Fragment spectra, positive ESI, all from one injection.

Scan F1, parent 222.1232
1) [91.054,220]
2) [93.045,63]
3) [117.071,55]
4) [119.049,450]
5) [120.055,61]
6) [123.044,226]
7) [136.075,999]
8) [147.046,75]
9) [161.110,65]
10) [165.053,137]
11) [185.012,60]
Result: Main product ions: 136.075 C8H10NO+, 119.049 C8H7O+. Ion formula probably C11H16N3O2+. Retention 177 s.

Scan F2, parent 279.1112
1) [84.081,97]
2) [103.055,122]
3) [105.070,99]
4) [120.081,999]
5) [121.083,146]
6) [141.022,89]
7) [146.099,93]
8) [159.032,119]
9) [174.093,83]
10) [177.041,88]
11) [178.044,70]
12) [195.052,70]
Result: Fragments with one fitting formula: 120.081 C8H10N+, 105.070 C8H9+, 103.055 C8H7+. No confident formula. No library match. Retention 211 s.

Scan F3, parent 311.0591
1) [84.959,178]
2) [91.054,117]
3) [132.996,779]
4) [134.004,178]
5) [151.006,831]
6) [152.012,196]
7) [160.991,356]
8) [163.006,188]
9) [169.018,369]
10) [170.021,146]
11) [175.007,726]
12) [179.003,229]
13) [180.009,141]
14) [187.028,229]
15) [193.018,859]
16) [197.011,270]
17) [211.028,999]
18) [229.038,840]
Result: Likely calcium adduct ion: CaC13H18NO3Cl+. Retention 231 s.

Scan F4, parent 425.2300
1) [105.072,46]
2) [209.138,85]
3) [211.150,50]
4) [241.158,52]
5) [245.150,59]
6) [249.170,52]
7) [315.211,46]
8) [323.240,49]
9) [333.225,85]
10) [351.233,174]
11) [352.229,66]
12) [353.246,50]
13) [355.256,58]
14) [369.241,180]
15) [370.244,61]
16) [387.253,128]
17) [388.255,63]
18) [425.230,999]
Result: Ion formula probably C24H34NaO5+. Another ion of the same compound would help confirm this. Retention 306 s.

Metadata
Species: Acinonyx jubatus
MS platform: maXis
Method: C18 positive ESI maXis
Material: feces
Time: DAY 74
Health: healthy
Dataset: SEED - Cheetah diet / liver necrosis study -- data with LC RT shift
